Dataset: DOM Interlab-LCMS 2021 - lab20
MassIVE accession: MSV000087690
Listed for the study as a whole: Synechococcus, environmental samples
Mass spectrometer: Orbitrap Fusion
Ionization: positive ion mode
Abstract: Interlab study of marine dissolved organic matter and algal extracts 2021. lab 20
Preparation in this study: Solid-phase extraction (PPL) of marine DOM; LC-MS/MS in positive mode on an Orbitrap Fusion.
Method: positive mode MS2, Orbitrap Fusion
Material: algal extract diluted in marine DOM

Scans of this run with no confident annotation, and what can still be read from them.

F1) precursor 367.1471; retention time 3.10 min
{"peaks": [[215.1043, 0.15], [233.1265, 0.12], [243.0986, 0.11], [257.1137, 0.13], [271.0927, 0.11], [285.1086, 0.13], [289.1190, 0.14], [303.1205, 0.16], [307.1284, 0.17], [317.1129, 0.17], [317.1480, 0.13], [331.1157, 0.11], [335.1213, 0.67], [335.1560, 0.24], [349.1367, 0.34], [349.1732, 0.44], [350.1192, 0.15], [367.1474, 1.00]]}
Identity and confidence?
C17H23N2O7+; most likely C17H22N2O7 as [M+H]+. No structure assigned. A better scan would help confirm this. Estimated probability 0.79.
Peaks: 215.1043 C14H15O2+; 233.1265 C13H17N2O2+; 243.0986 C15H15O3+; 257.1137 C16H17O3+; 335.1213 C16H19N2O6+ (loss of CH4O); 349.1367 C17H21N2O6+ (loss of H2O); 350.1192 C17H20NO7+ (loss of NH3); 367.1474 precursor

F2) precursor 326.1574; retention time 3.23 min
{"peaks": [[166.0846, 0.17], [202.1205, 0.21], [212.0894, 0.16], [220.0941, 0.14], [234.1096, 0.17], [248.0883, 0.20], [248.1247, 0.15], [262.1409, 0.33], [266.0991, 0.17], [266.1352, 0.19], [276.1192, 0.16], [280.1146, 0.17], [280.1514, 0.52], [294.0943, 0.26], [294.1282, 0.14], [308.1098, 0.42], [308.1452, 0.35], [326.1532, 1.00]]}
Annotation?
Neutral losses: CH2O2 to 280.1514, C2H6O to 280.1146, C2H4O2 to 266.1352, CH2O2 + H2O to 262.1409. Small ions: 166.0846 C9H12NO2+.

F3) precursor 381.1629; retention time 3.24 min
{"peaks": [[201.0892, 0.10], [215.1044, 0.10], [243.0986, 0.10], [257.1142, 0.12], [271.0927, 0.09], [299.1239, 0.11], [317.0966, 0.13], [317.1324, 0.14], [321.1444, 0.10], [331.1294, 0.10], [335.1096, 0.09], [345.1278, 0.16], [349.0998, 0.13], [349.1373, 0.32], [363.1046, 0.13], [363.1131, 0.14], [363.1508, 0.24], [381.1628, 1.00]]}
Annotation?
Tentative composition C18H25N2O7+. Another ion of the same compound would help confirm this. Estimated probability 0.74.
Peaks: 201.0892 C13H13O2+; 215.1044 C14H15O2+; 243.0986 C15H15O3+; 257.1142 C16H17O3+; 335.1096 C17H19O7+ (loss of CH6N2); 363.1508 C18H23N2O6+ (loss of H2O); 381.1628 precursor

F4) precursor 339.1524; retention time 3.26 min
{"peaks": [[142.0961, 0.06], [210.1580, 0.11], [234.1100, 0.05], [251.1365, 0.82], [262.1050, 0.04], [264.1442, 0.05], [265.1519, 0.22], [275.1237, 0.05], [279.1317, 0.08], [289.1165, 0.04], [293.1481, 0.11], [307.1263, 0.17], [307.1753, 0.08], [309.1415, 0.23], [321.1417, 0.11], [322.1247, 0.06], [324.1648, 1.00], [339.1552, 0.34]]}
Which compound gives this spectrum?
The ion is C16H23N2O6+. A better scan would help confirm this. Estimated probability 0.92.
Peaks: 234.1100 C13H16NO3+; 251.1365 C13H19N2O3+ (loss of C3H4O3); 262.1050 C14H16NO4+ (loss of C2H7NO2); 265.1519 C14H21N2O3+ (loss of C2H2O3); 279.1317 C14H19N2O4+ (loss of C2H4O2); 307.1263 C15H19N2O5+ (loss of CH4O); 309.1415 C15H21N2O5+ (loss of CH2O); 321.1417 C16H21N2O5+ (loss of H2O); 322.1247 C16H20NO6+ (loss of NH3); 339.1552 precursor

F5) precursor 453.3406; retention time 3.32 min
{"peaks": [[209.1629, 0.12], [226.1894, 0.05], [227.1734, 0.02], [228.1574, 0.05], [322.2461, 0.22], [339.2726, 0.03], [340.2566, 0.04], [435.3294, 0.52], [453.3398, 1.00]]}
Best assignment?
[M+H]+ of C24H44N4O4; best candidate, uncertain: O=C1CCCCCNC(=O)CCCCCNC(=O)CCCCCNC(=O)CCCCCN1. Estimated probability 0.64.
Peaks: 209.1629 C12H21N2O+; 226.1894 C12H24N3O+; 227.1734 C12H23N2O2+; 228.1574 C12H22NO3+; 322.2461 C18H32N3O2+; 339.2726 C18H35N4O2+; 340.2566 C18H34N3O3+; 435.3294 C24H43N4O3+ (loss of H2O); 453.3398 precursor
Ranked candidates for C24H44N4O4 [M+H]+: O=C1CCCCCNC(=O)CCCCCNC(=O)CCCCCNC(=O)CCCCCN1 (0.64); none of these (0.36)

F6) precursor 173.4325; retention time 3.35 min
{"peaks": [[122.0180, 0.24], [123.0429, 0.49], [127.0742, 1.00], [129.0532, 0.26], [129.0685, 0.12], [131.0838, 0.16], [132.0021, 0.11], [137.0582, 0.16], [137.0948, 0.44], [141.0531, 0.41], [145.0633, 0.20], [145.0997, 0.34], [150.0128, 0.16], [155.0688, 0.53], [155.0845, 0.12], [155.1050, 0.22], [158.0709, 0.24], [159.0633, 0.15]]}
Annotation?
No annotation.

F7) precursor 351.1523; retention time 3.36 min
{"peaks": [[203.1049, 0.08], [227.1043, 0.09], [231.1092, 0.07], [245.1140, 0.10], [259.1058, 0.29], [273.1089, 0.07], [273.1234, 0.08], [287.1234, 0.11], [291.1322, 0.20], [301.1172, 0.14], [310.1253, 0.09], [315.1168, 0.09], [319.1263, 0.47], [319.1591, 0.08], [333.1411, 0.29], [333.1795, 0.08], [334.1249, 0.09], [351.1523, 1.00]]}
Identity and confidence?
The ion is C17H23N2O6+. A better scan would help confirm this. Estimated probability 0.98.
Peaks: 203.1049 C13H15O2+; 227.1043 C15H15O2+; 245.1140 C15H17O3+; 259.1058 C14H15N2O3+ (loss of C3H8O3); 273.1089 C16H17O4+ (loss of CH6N2O2); 310.1253 C15H20NO6+ (loss of C2H3N); 319.1263 C16H19N2O5+ (loss of CH4O); 333.1411 C17H21N2O5+ (loss of H2O); 334.1249 C17H20NO6+ (loss of NH3); 351.1523 precursor

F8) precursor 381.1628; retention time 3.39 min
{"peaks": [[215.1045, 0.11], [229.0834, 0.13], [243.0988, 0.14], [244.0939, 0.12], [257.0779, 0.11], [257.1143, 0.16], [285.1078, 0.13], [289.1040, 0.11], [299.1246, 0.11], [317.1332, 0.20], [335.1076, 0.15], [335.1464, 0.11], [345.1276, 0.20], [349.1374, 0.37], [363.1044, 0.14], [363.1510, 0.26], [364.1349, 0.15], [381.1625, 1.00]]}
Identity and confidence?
Neutral losses: NH3 to 364.1349, H2O to 363.1510, CH4O to 349.1374.

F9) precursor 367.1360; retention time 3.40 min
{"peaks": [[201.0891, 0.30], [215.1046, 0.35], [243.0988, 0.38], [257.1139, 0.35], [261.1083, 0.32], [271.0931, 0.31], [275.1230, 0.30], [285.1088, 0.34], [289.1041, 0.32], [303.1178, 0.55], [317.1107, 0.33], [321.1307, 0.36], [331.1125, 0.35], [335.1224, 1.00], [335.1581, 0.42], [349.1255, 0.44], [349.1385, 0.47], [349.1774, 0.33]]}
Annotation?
C18H23O8+; most likely C18H22O8 as [M+H]+. No structure assigned. Estimated probability 0.89.
Peaks: 201.0891 C13H13O2+; 215.1046 C14H15O2+; 243.0988 C15H15O3+; 257.1139 C16H17O3+; 271.0931 C16H15O4+ (loss of C2H8O4); 285.1088 C17H17O4+ (loss of CH6O4); 289.1041 C16H17O5+ (loss of C2H6O3); 321.1307 C17H21O6+ (loss of CH2O2); 349.1255 C18H21O7+ (loss of H2O)

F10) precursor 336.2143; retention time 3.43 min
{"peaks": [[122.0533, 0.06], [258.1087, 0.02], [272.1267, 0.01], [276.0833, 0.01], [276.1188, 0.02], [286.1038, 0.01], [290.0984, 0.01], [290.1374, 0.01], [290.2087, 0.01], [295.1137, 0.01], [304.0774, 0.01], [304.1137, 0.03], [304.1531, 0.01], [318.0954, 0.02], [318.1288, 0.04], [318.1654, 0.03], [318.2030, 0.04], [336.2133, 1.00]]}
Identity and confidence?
Tentative composition C19H30NO4+. A better scan would help confirm this.

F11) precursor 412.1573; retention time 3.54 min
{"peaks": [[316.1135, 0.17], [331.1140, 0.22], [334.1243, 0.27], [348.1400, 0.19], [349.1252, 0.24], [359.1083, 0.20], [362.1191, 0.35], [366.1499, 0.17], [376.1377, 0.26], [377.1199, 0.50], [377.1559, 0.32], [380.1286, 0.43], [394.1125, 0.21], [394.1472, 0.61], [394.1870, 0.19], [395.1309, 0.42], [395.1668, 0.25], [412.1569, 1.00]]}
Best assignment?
Tentative composition C19H26NO9+. Estimated probability 0.76.
Peaks: 331.1140 C18H19O6+ (loss of CH7NO3); 334.1243 C17H20NO6+ (loss of C2H6O3); 348.1400 C18H22NO6+ (loss of CH2O2 + H2O); 349.1252 C18H21O7+ (loss of CH5NO2); 359.1083 C19H19O7+ (loss of 2 H2O + NH3); 362.1191 C18H20NO7+ (loss of CH6O2); 377.1199 C19H21O8+ (loss of H2O + NH3); 395.1309 C19H23O9+ (loss of NH3); 412.1569 precursor

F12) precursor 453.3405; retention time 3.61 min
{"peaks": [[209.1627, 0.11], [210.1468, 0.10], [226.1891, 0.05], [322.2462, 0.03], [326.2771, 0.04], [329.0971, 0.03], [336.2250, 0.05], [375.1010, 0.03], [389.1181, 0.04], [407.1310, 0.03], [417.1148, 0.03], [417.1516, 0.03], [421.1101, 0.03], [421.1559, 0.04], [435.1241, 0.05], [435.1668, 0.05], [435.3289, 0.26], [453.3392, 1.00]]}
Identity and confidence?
Tentative composition C24H45N4O4+. A better scan would help confirm this. Estimated probability 0.81.
Peaks: 209.1627 C12H21N2O+; 210.1468 C12H20NO2+; 226.1891 C12H24N3O+; 322.2462 C18H32N3O2+; 326.2771 C18H36N3O2+; 336.2250 C18H30N3O3+; 435.3289 C24H43N4O3+ (loss of H2O); 453.3392 precursor

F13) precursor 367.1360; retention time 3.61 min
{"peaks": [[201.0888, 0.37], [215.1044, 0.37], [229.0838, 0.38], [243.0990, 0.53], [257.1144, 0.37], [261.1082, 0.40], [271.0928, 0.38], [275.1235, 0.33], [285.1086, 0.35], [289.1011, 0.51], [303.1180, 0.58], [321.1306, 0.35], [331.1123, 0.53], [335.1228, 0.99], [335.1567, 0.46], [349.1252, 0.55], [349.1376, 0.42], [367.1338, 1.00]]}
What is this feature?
C18H23O8+; most likely C18H22O8 as [M+H]+. No structure assigned. Estimated probability 0.94.
Peaks: 201.0888 C13H13O2+; 215.1044 C14H15O2+; 229.0838 C14H13O3+; 243.0990 C15H15O3+; 257.1144 C16H17O3+; 271.0928 C16H15O4+ (loss of C2H8O4); 285.1086 C17H17O4+ (loss of CH6O4); 321.1306 C17H21O6+ (loss of CH2O2); 349.1252 C18H21O7+ (loss of H2O); 367.1338 precursor

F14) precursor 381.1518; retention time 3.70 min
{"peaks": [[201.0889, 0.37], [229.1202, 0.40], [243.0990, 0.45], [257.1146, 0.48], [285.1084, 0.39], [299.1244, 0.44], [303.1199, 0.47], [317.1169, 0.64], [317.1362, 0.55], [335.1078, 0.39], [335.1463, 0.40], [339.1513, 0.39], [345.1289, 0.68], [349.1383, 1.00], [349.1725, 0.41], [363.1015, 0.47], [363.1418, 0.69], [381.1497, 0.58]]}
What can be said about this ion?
C19H25O8+; most likely C19H24O8 as [M+H]+. No structure assigned. Estimated probability 0.94.
Peaks: 201.0889 C13H13O2+; 229.1202 C15H17O2+; 243.0990 C15H15O3+; 257.1146 C16H17O3+; 285.1084 C17H17O4+ (loss of C2H8O4); 299.1244 C18H19O4+ (loss of CH6O4); 303.1199 C17H19O5+ (loss of C2H6O3); 335.1463 C18H23O6+ (loss of CH2O2); 345.1289 C19H21O6+ (loss of 2 H2O); 381.1497 precursor

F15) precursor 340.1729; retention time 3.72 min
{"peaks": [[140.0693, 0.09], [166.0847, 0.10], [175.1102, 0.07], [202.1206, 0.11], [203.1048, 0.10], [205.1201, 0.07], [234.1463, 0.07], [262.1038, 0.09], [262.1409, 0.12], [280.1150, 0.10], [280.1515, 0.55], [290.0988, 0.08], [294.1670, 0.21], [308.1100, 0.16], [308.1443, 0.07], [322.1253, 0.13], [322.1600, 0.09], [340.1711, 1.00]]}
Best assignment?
C17H26NO6+; most likely C17H25NO6 as [M+H]+. No structure assigned. Estimated probability 0.85.
Peaks: 140.0693 C7H10NO2+; 166.0847 C9H12NO2+; 175.1102 C12H15O+; 202.1206 C13H16NO+; 203.1048 C13H15O2+; 205.1201 C13H17O2+; 234.1463 C14H20NO2+; 262.1038 C14H16NO4+ (loss of C3H10O2); 262.1409 C15H20NO3+ (loss of C2H6O3); 280.1150 C14H18NO5+ (loss of C3H8O); 280.1515 C15H22NO4+ (loss of C2H4O2); 294.1670 C16H24NO4+ (loss of CH2O2); 340.1711 precursor

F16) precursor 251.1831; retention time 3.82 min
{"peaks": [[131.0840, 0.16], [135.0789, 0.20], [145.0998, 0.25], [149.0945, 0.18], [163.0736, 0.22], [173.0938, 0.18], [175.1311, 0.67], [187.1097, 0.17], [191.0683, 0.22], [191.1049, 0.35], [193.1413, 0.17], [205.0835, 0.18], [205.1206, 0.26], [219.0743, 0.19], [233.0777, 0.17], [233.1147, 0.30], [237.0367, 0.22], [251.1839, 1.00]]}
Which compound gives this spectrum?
Tentative composition C12H27O5+. The call may need more than this one scan. Some main peaks are unassigned, so the spectrum may be mixed.

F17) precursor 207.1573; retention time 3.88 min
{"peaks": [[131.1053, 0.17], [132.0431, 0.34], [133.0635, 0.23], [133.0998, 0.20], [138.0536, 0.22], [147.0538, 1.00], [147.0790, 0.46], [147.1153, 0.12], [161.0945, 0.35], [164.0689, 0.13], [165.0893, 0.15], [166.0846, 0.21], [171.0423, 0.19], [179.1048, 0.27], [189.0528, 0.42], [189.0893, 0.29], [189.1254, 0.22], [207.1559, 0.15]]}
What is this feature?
Tentative composition C10H23O4+. The call may need more than this one scan. Some main peaks are unassigned, so the spectrum may be mixed.

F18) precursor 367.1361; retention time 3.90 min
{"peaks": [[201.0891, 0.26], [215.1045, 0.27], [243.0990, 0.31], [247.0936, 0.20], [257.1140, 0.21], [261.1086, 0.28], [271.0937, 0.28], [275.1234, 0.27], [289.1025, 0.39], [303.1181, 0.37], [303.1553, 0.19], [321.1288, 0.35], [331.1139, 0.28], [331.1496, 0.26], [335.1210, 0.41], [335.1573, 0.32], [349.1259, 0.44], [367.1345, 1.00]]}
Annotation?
C18H23O8+; most likely C18H22O8 as [M+H]+. No structure assigned. Estimated probability 0.84.
Peaks: 201.0891 C13H13O2+; 215.1045 C14H15O2+; 243.0990 C15H15O3+; 247.0936 C14H15O4+; 257.1140 C16H17O3+; 261.1086 C15H17O4+; 271.0937 C16H15O4+ (loss of C2H8O4); 331.1139 C18H19O6+ (loss of 2 H2O); 367.1345 precursor

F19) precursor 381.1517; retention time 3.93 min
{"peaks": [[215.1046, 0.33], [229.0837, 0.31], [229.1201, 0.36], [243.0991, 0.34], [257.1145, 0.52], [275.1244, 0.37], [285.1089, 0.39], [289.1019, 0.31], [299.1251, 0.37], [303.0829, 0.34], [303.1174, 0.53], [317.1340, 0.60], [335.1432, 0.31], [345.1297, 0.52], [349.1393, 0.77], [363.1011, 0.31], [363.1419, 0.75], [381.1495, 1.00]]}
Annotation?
C19H25O8+; most likely C19H24O8 as [M+H]+. No structure assigned. A better scan would help confirm this. Estimated probability 0.78.
Peaks: 215.1046 C14H15O2+; 229.0837 C14H13O3+; 229.1201 C15H17O2+; 243.0991 C15H15O3+; 257.1145 C16H17O3+; 275.1244 C16H19O4+; 285.1089 C17H17O4+ (loss of C2H8O4); 299.1251 C18H19O4+ (loss of CH6O4); 303.0829 C16H15O6+ (loss of C3H10O2); 345.1297 C19H21O6+ (loss of 2 H2O); 381.1495 precursor

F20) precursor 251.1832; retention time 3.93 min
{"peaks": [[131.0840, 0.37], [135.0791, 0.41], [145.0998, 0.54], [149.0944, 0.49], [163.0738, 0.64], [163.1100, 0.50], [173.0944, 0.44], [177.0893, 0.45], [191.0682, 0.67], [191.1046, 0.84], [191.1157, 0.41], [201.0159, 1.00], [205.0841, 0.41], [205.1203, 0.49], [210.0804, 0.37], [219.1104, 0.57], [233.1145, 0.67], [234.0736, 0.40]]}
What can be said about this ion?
Tentative composition C12H27O5+. The call may need more than this one scan. Some main peaks are unassigned, so the spectrum may be mixed.

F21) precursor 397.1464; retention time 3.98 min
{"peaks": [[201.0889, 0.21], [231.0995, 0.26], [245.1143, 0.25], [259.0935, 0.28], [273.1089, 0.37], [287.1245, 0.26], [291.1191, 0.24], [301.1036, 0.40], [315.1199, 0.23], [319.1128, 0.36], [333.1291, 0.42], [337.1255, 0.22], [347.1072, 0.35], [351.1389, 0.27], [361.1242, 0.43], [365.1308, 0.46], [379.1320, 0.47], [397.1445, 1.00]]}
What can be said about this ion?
C19H25O9+; most likely C19H24O9 as [M+H]+. No structure assigned. Estimated probability 0.89.
Peaks: 201.0889 C13H13O2+; 231.0995 C14H15O3+; 245.1143 C15H17O3+; 259.0935 C15H15O4+; 273.1089 C16H17O4+; 287.1245 C17H19O4+; 291.1191 C16H19O5+; 301.1036 C17H17O5+ (loss of C2H8O4); 315.1199 C18H19O5+ (loss of CH6O4); 333.1291 C18H21O6+ (loss of CH2O2 + H2O); 337.1255 C17H21O7+ (loss of C2H4O2); 361.1242 C19H21O7+ (loss of 2 H2O); 397.1445 precursor

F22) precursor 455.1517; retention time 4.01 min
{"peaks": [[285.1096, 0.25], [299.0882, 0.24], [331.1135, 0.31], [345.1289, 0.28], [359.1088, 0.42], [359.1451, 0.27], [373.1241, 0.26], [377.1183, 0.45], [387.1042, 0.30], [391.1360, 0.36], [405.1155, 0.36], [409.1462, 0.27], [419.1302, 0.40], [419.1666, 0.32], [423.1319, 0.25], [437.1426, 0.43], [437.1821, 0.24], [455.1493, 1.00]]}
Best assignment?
C21H27O11+; most likely C21H26O11 as [M+H]+. No structure assigned. Estimated probability 0.84.
Peaks: 285.1096 C17H17O4+; 331.1135 C18H19O6+; 345.1289 C19H21O6+; 359.1088 C19H19O7+ (loss of C2H8O4); 359.1451 C20H23O6+ (loss of CH4O5); 373.1241 C20H21O7+ (loss of CH6O4); 377.1183 C19H21O8+ (loss of C2H6O3); 387.1042 C20H19O8+ (loss of CH8O3); 409.1462 C20H25O9+ (loss of CH2O2); 419.1302 C21H23O9+ (loss of 2 H2O); 455.1493 precursor

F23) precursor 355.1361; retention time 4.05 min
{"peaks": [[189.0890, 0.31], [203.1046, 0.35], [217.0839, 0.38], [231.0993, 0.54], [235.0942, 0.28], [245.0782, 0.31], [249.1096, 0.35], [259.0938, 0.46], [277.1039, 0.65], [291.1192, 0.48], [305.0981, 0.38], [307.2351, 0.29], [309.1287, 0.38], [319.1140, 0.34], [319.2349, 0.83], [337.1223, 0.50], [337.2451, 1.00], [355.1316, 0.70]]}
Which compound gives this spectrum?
C17H23O8+; most likely C17H22O8 as [M+H]+. No structure assigned. Estimated probability 0.93.
Peaks: 189.0890 C12H13O2+; 203.1046 C13H15O2+; 217.0839 C13H13O3+; 231.0993 C14H15O3+; 235.0942 C13H15O4+; 245.0782 C14H13O4+; 249.1096 C14H17O4+; 259.0938 C15H15O4+ (loss of C2H8O4); 277.1039 C15H17O5+ (loss of C2H6O3); 291.1192 C16H19O5+ (loss of CH2O2 + H2O); 305.0981 C16H17O6+ (loss of CH6O2); 319.1140 C17H19O6+ (loss of 2 H2O); 355.1316 precursor

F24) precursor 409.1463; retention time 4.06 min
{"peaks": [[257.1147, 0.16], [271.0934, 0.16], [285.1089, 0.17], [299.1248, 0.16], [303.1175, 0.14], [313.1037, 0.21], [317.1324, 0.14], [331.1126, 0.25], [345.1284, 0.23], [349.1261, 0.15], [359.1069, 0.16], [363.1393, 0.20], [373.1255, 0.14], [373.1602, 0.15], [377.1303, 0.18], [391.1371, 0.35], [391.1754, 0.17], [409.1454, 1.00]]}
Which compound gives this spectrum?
The ion is C20H25O9+. Estimated probability 1.00.
Peaks: 257.1147 C16H17O3+; 271.0934 C16H15O4+; 285.1089 C17H17O4+; 299.1248 C18H19O4+; 313.1037 C18H17O5+ (loss of C2H8O4); 363.1393 C19H23O7+ (loss of CH2O2); 373.1255 C20H21O7+ (loss of 2 H2O); 409.1454 precursor

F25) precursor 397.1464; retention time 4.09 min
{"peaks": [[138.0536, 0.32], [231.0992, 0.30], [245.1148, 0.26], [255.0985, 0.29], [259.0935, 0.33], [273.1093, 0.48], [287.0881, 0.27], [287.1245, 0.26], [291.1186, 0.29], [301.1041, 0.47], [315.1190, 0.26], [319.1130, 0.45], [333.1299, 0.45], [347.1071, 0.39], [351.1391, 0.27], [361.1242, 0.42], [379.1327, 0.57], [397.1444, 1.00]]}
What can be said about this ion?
C19H25O9+; most likely C19H24O9 as [M+H]+. No structure assigned. Estimated probability 0.96.
Peaks: 231.0992 C14H15O3+; 245.1148 C15H17O3+; 255.0985 C16H15O3+; 259.0935 C15H15O4+; 273.1093 C16H17O4+; 287.0881 C16H15O5+; 287.1245 C17H19O4+; 301.1041 C17H17O5+ (loss of C2H8O4); 315.1190 C18H19O5+ (loss of CH6O4); 333.1299 C18H21O6+ (loss of CH2O2 + H2O); 361.1242 C19H21O7+ (loss of 2 H2O); 397.1444 precursor
